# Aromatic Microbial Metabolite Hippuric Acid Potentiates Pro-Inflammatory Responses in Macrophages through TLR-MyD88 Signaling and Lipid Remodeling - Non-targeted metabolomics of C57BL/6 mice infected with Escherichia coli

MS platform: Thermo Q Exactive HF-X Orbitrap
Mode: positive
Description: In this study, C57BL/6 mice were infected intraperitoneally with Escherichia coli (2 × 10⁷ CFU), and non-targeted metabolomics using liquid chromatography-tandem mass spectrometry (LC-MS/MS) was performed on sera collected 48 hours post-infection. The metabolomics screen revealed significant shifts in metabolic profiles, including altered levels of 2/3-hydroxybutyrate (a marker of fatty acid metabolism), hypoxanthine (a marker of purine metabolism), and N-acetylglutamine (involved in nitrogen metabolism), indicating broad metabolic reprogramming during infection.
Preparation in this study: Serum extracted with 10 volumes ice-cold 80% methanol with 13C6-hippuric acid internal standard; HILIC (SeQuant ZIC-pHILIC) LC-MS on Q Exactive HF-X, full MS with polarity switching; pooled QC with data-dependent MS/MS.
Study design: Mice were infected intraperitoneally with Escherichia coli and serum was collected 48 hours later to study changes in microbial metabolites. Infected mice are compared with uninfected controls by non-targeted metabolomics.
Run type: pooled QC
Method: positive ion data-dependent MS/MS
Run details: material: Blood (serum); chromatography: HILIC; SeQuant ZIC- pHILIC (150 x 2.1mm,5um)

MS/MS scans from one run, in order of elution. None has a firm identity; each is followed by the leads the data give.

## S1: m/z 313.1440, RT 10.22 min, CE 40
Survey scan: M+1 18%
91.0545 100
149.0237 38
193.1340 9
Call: [M+H]+ of C19H20O4; probably Benzyl butyl phthalate, CCCCOC(=O)c1ccccc1C(=O)OCc1ccccc1 or a near isomer.
Candidates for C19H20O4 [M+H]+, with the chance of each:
Benzyl butyl phthalate, CCCCOC(=O)c1ccccc1C(=O)OCc1ccccc1 0.86
not listed 0.14

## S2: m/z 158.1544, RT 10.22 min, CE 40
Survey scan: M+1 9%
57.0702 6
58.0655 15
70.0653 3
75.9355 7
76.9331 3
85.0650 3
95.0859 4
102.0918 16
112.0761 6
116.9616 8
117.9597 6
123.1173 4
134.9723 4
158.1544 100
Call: Precursor loses H2O + NH3 to 123.1173, C4H8 to 102.0918. Best ion formula, uncertain: C9H20NO+.

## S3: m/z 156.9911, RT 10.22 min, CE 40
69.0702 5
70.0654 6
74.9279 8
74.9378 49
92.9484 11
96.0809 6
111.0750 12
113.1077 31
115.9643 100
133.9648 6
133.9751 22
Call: Reads as inorganic or metal-containing ion. A better scan would help confirm this. The spectrum may be mixed.

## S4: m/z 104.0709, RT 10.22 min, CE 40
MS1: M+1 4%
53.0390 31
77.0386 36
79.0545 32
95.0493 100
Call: Best ion formula, uncertain: C4H10NO2+. Much of the strong signal is not assigned to this ion.

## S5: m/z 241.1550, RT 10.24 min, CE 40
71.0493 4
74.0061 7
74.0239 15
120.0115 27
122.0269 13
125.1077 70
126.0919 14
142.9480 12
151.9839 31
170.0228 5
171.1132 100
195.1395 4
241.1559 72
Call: Best ion formula, uncertain: C12H21N2O3+. The spectrum may be mixed.

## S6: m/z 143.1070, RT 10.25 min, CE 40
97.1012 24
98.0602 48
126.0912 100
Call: Ion formula C8H15O2+; adduct and structure open. The spectrum may be mixed.

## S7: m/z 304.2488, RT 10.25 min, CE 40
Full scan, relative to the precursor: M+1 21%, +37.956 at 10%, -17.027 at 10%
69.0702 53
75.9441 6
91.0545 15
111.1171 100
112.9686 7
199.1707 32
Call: [M+NH4]+ of C16H30O4; probably 2,2,4-Trimethyl-1,3-pentadienol diisobutyrate, CC(C)C(=O)OCC(C)(C)C(OC(=O)C(C)C)C(C)C or a near isomer.
Candidates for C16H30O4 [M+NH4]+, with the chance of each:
2,2,4-Trimethyl-1,3-pentadienol diisobutyrate, CC(C)C(=O)OCC(C)(C)C(OC(=O)C(C)C)C(C)C 0.44
not listed 0.56

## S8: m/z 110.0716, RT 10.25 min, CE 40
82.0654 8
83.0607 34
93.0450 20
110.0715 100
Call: Precursor loses NH3 to 93.0450, HCN to 83.0607. Ion C5H8N3+, likely [M+H]+ of C5H7N3; structure open.

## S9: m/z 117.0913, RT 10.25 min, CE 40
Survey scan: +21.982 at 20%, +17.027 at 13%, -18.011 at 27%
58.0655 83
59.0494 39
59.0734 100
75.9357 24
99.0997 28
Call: Best ion formula, uncertain: C6H13O2+. May be an in-source fragment. Much of the strong signal is not assigned to this ion.

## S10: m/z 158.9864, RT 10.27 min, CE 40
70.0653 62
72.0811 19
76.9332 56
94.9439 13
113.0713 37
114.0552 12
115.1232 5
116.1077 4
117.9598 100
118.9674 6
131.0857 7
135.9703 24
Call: Likely chromium adduct ion: CrC3H6N3Na+. A better scan would help confirm this. The spectrum may be mixed.

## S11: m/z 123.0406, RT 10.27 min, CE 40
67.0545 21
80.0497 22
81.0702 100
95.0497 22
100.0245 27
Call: By mass alone: 67.0545 C5H7+. The spectrum may be mixed.

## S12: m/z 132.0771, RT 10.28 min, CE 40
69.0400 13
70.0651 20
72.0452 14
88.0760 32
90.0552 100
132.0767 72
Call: Peaks explained: 90.0552 C3H8NO2+, 72.0452 C3H6NO+. Ion C4H10N3O2+, likely [M+H]+ of C4H9N3O2; structure open. The spectrum may be mixed.
Candidates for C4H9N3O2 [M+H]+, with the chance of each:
Creatine, CN(CC(=O)O)C(=N)N 0.48
3-Guanidinopropionic acid, NC(N)=NCCC(=O)O 0.10
2-carbamimidamidopropanoic acid, CC(NC(=N)N)C(=O)O 0.06
not listed 0.36

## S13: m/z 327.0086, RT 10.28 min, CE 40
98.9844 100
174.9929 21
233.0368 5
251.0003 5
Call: Best ion formula, uncertain: C9H19Cl3O4P+. Class: Organic phosphoric acids and derivatives.
Candidates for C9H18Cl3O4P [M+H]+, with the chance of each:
Tris(1-chloro-2-propyl)phosphate, CC(CCl)OP(=O)(OC(C)CCl)OC(C)CCl 0.30
Tris(2-chloropropyl) phosphate, CC(Cl)COP(=O)(OCC(C)Cl)OCC(C)Cl 0.04
not listed 0.66

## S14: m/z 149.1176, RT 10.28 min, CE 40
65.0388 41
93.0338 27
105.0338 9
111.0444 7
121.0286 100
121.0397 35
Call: Best ion formula, uncertain: C7H17O3+. The spectrum may be mixed.

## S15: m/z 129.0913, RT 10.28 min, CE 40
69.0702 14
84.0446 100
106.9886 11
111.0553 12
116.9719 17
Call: Ion C7H13O2+, likely [M+H]+ of C7H12O2; structure open. Much of the strong signal is not assigned to this ion. The spectrum may be mixed.
